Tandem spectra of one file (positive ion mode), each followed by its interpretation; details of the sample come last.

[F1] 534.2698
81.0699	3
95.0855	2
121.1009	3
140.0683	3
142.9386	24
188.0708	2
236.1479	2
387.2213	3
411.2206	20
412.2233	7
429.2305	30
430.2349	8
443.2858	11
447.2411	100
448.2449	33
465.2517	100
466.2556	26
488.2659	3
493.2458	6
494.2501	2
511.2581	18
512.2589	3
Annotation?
Not annotated. Retention 3.9 min.

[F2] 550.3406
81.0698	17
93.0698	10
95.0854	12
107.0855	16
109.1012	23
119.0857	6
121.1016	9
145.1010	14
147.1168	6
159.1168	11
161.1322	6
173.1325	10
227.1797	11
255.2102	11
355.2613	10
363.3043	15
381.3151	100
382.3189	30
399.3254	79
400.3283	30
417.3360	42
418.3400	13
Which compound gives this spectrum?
Ion C27H52NO8S+, likely [M+NH4]+ of C27H48O8S; structure open. Retention 3.9 min.

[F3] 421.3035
67.0546	1	C5H7+
69.0702	1	C5H9+
79.0543	1	C6H7+
81.0703	2	C6H9+
93.0697	1	C7H9+
95.0854	2	C7H11+
97.1016	1	C7H13+
109.1010	2	C8H13+
121.1009	1	C9H13+
123.0553	4	C6H7N2O+
124.0392	10	C6H6NO2+
127.0841	1	C4H12N2NaO+
133.1010	1	C10H13+
135.1170	1	C10H15+
139.1115	1	C9H15O+
145.1008	1	C11H13+
173.1172	1	C9H17O3+
277.2157	1	C18H29O2+ (loss of C4H13N2NaO2)
295.2274	2	C18H31O3+ (loss of C4H11N2NaO)
369.2432	1
403.2928	1	C22H40N2NaO3+ (loss of H2O)
421.3036	100	precursor
Best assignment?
Ion C22H42N2NaO4+, likely [M+Na]+ of C22H42N2O4; structure open. This ion alone may not settle the call. (p = 0.86). Retention 3.9 min.

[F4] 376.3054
67.0546	22	C5H7+
70.0654	41
81.0699	49	C6H9+
93.0699	31	C7H9+
95.0856	45	C7H11+
97.1011	25	C7H13+
99.0803	26	C6H11O+
107.0855	41	C8H11+
109.0647	25	C7H9O+
109.1011	31	C8H13+
119.0855	30	C9H11+
121.1010	26	C9H13+
123.0804	34	C8H11O+
125.0960	29	C8H13O+
147.1168	22	C11H15+
173.1168	26	C9H17O3+
277.2142	28	C18H29O2+ (loss of C2H13NO3)
291.1950	29
305.2096	22
357.2701	100
358.2723	22
359.2675	22
Annotation?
Best ion formula, uncertain: C20H42NO5+. A better scan would help confirm this. (p = 0.90). Retention 3.8 min.

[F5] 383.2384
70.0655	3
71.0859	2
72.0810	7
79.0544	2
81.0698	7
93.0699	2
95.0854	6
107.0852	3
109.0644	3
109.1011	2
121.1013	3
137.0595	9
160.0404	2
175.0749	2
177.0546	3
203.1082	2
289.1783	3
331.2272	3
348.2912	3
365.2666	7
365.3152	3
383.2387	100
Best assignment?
Low-mass fragments fit 121.1013 C9H13+, 109.1011 C8H13+, 107.0852 C8H11+, 95.0854 C7H11+, 93.0699 C7H9+, 81.0698 C6H9+, 79.0544 C6H7+, 72.0810 C4H10N+, 71.0859 C5H11+, 70.0655 C4H8N+. Commonly read as 70.0655 (proline immonium), though other structures fit. Retention 3.8 min.

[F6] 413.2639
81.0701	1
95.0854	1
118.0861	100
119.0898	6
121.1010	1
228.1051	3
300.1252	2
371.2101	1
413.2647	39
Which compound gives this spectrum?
Best ion formula, uncertain: C24H38NaO4+. A better scan would help confirm this. Much of the strong signal is not assigned to this ion. Retention 4.0 min.

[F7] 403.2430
55.0547	2
69.0702	1
72.0810	43	C4H10N+
73.0844	2
81.0701	1
116.0703	1
118.0861	6	C5H12NO2+
144.1018	100	C7H14NO2+
145.1054	7
168.1384	1
172.0967	21	C8H14NO3+
173.1003	2
186.1487	13	C10H20NO2+
187.1523	2
214.1435	2
232.1542	5	C11H22NO4+ (loss of C8H13NO3)
286.1636	3
357.2379	4
358.2419	1
What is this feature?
Best ion formula, uncertain: C19H35N2O7+. (p = 0.60). Retention 3.9 min.

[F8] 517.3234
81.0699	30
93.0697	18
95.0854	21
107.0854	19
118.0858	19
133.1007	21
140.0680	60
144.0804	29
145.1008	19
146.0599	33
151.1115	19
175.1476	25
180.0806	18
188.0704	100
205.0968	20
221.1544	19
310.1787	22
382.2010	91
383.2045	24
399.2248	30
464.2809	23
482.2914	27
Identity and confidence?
Low-mass fragments fit 145.1008 C11H13+, 144.0804 C10H10N+, 133.1007 C10H13+, 118.0858 C5H12NO2+, 107.0854 C8H11+, 95.0854 C7H11+, 93.0697 C7H9+, 81.0699 C6H9+. Retention 3.9 min.

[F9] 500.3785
57.0339	9	C3H5O+
59.0496	100	C3H7O+
60.0529	2
81.0701	4
93.0698	2
95.0854	4
99.0802	3
101.0960	2
107.0853	2
109.1016	1
115.0753	4
117.0909	40	C6H13O2+
118.0860	3
119.0852	3
121.1007	2
140.0679	5
145.1015	1
147.1164	1
149.0959	1
175.1328	15	C9H19O3+
233.1743	4
447.3470	4
Which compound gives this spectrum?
[M+NH4]+ of C24H50O9, probably PPG (8), CC(O)COC(C)COC(C)COC(C)COC(C)COC(C)COC(C)COC(C)CO. Class: Organooxygen compounds. (p = 0.71). Retention 4.0 min.
Candidates for C24H50O9 [M+NH4]+, with the chance of each: PPG (8), CC(O)COC(C)COC(C)COC(C)COC(C)COC(C)COC(C)COC(C)CO 71%; CC(O)COC(C)COC(C)COC(C)COCC(C)OCC(C)OCC(C)OCC(C)O 6%; not listed 23%

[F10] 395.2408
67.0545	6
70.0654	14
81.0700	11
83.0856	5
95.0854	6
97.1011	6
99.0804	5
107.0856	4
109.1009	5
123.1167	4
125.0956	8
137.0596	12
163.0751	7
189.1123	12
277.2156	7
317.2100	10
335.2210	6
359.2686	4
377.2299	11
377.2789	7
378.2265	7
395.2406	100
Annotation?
Neutral losses: H2O to 377.2299, C2H4O2 to 335.2210. Low-mass fragments fit 123.1167 C9H15+, 109.1009 C8H13+, 107.0856 C8H11+, 97.1011 C7H13+, 95.0854 C7H11+, 83.0856 C6H11+, 81.0700 C6H9+, 70.0654 C4H8N+, 67.0545 C5H7+. Commonly read as 70.0654 (proline immonium), though other structures fit. Retention 3.8 min.

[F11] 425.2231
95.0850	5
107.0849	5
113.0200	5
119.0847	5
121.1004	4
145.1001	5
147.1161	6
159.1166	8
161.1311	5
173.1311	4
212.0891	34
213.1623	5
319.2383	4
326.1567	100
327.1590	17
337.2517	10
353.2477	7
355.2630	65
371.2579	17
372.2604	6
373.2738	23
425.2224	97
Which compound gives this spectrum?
Low-mass fragments fit 159.1166 C12H15+, 147.1161 C11H15+, 95.0850 C7H11+. Retention 3.9 min.

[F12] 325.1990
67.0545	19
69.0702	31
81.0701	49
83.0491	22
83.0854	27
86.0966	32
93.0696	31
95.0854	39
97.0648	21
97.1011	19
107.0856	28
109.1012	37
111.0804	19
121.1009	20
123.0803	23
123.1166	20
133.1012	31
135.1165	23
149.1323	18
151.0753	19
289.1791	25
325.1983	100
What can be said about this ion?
Neutral losses: 2 H2O to 289.1791. Low-mass fragments fit 149.1323 C11H17+, 135.1165 C10H15+, 133.1012 C10H13+, 123.1166 C9H15+, 121.1009 C9H13+, 109.1012 C8H13+, 107.0856 C8H11+, 97.1011 C7H13+, 95.0854 C7H11+, 93.0696 C7H9+, 86.0966 C5H12N+, 83.0854 C6H11+, 81.0701 C6H9+, 69.0702 C5H9+, 67.0545 C5H7+. Commonly read as 86.0966 (leucine or isoleucine immonium), though other structures fit. Retention 3.9 min.

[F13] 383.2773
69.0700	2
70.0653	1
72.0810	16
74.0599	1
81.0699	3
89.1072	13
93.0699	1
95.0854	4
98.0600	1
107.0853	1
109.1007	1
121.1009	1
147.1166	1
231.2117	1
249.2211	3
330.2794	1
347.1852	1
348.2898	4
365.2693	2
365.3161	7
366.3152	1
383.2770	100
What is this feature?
Best ion formula, uncertain: C20H40NaO5+. This ion alone may not settle the call. Retention 3.8 min.

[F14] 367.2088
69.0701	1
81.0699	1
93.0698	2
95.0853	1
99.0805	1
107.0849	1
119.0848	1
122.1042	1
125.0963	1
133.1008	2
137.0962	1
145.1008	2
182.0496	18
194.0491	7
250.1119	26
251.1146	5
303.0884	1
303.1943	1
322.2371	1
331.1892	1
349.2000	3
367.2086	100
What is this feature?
Best ion formula, uncertain: C20H31O6+. The call may need more than this one scan. Retention 3.9 min.

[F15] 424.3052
95.0855	11	C7H11+
109.1009	7	C8H13+
119.0854	7	C9H11+
145.1009	8	C11H13+
199.1487	9	C15H19+
211.1476	7	C16H19+
227.1425	7	C16H19O+ (loss of C8H23NO4)
235.1480	12
245.1535	13
253.1586	13
271.1692	20
297.1836	7
317.2260	14
326.1565	14
335.2365	45	C24H31O+ (loss of H11NO4)
336.2393	14
353.2476	100	C24H33O2+ (loss of H9NO3)
354.2504	30
371.2578	68	C24H35O3+ (loss of 2 H2O + NH3)
372.2615	23
389.2684	19	C24H37O4+ (loss of H2O + NH3)
424.3073	8	precursor
Best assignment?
[M+NH4]+ of C24H38O5; best candidate, uncertain: 7-Ketodeoxycholic acid, CC(CCC(=O)O)C1CCC2C3C(=O)CC4CC(O)CCC4(C)C3CC(O)C12C. Class: Steroids and steroid derivatives. (p = 0.65). Retention 4.0 min.
Candidates for C24H38O5 [M+NH4]+, with the chance of each: 7-Ketodeoxycholic acid, CC(CCC(=O)O)C1CCC2C3C(=O)CC4CC(O)CCC4(C)C3CC(O)C12C 65%; not listed 35%

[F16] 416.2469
67.0545	15	C5H7+
81.0700	24	C6H9+
93.0698	13	C7H9+
95.0854	15	C7H11+
102.0551	16	C4H8NO2+
107.0855	18	C8H11+
109.1011	23	C8H13+
120.0653	26	C4H10NO3+
130.1223	16	C7H16NO+
132.0113	46	C4H6NO2S+
133.1009	15	C10H13+
167.0701	27	C9H11O3+
187.0785	21	C9H15O2S+
192.0116	12	C9H6NO2S+
216.1052	24	C10H18NO2S+
229.1082	14	C11H17O5+ (loss of C10H21NS)
230.1208	100	C11H20NO2S+ (loss of C10H18O3)
300.1247	14	C14H22NO4S+ (loss of C7H16O)
301.1297	21
302.1455	24
371.2100	14	C19H33NO4S+•
416.2490	23	precursor
Best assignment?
Best ion formula, uncertain: C21H38NO5S+. A better scan would help confirm this. (p = 0.58). Retention 3.9 min.

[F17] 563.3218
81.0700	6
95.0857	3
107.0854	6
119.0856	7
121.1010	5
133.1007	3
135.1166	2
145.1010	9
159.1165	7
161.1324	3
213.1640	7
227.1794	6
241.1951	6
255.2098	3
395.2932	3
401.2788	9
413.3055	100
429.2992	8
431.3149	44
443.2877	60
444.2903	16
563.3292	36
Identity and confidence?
Low-mass fragments fit 159.1165 C12H15+, 145.1010 C11H13+, 121.1010 C9H13+, 119.0856 C9H11+, 107.0854 C8H11+, 81.0700 C6H9+. Retention 3.8 min.

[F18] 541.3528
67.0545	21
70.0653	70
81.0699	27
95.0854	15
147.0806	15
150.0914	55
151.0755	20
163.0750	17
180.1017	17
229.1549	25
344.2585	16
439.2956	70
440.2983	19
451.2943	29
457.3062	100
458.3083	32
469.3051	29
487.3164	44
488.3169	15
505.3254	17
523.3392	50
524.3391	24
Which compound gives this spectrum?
Low-mass fragments fit 95.0854 C7H11+, 81.0699 C6H9+, 70.0653 C4H8N+, 67.0545 C5H7+. Commonly read as 70.0653 (proline immonium), though other structures fit. Tentative formulas, best first: C25H53N2O8S+ (score 0.10, explains 89%). Retention 3.8 min.

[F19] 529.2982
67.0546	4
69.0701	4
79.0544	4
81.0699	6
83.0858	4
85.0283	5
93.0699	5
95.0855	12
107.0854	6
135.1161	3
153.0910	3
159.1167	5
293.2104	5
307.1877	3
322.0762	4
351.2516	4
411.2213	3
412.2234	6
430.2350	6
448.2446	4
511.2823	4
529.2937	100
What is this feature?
Low-mass fragments fit 159.1167 C12H15+, 107.0854 C8H11+, 95.0855 C7H11+, 93.0699 C7H9+, 85.0283 C4H5O2+, 83.0858 C6H11+, 81.0699 C6H9+, 79.0544 C6H7+, 69.0701 C5H9+, 67.0546 C5H7+. Tentative formulas, best first: C27H45O10+ (score 0.26, explains 91%). Retention 4.0 min.

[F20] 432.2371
69.0701	6	C5H9+
81.0700	13	C6H9+
86.0599	6	C4H8NO+
93.0696	6	C7H9+
95.0854	8	C7H11+
97.1011	7	C7H13+
100.0214	20	C4H6NS+
107.0853	8	C8H11+
109.1011	6	C8H13+
118.0861	40	C5H12NO2+
119.0891	8
121.1011	6	C9H13+
125.0959	8	C8H13O+
139.1115	6	C9H15O+
146.0268	100	C5H8NO2S+
147.0303	5
201.0940	5	C10H17O2S+
228.1054	19	C11H18NO2S+
237.0750	6	C12H13O5+ (loss of C9H25NOS)
293.2115	18	C18H29O3+ (loss of C3H9NO3S)
414.2310	12	C21H36NO5S+ (loss of H2O)
432.2352	14
Best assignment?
Best ion formula, uncertain: C21H38NO6S+. A better scan would help confirm this. (p = 0.72). Retention 3.8 min.

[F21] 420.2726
67.0545	8	C5H7+
69.0702	6	C5H9+
71.0855	3
81.0699	13	C6H9+
83.0853	4	C6H11+
85.1013	6	C6H13+
93.0700	6	C7H9+
95.0854	11	C7H11+
99.0804	5	C6H11O+
105.0692	3
107.0854	5	C8H11+
109.1008	6	C8H13+
113.0959	6	C7H13O+
121.1008	7	C9H13+
123.0551	85
123.1162	3
124.0392	100
125.0422	5
133.1003	4
135.1157	4
139.1109	3
420.2742	44	precursor
Best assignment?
Best ion formula, uncertain: C24H38NO5+. A better scan would help confirm this. (p = 0.87). Retention 3.8 min.

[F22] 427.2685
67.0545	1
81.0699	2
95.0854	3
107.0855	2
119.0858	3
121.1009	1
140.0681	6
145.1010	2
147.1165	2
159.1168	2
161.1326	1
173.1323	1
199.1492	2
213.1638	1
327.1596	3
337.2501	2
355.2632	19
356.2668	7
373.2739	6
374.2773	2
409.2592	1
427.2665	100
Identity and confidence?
Low-mass fragments fit 173.1323 C13H17+, 161.1326 C12H17+, 159.1168 C12H15+, 147.1165 C11H15+, 145.1010 C11H13+, 121.1009 C9H13+, 119.0858 C9H11+, 107.0855 C8H11+, 95.0854 C7H11+, 81.0699 C6H9+, 67.0545 C5H7+. Tentative formulas, best first: C24H35N4O3+ (score 0.21, explains 96%). Retention 3.9 min.

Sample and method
Organism or sample type: Mus musculus
Instrument: Q Exactive
Study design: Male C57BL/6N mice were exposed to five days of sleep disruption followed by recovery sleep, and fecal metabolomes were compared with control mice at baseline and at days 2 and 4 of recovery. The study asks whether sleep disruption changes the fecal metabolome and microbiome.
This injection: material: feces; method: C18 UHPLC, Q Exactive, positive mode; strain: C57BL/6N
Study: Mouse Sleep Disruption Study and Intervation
